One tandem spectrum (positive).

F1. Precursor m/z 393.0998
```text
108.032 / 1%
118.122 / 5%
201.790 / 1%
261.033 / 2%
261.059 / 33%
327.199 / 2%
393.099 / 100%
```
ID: Tentative composition C13H22NaO12+. Retention 27 s.

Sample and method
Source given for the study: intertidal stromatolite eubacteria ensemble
MS platform: Q Exactive
Preparation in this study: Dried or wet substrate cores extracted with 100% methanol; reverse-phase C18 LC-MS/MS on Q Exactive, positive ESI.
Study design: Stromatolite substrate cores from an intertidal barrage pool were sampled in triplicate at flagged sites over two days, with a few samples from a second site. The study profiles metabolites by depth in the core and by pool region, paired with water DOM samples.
Extract: methanol (100%)
Method: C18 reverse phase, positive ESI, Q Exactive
Core depth: top
Time: day 2
Material: stromatolite substrate core
Setting: Lower of pool
Study: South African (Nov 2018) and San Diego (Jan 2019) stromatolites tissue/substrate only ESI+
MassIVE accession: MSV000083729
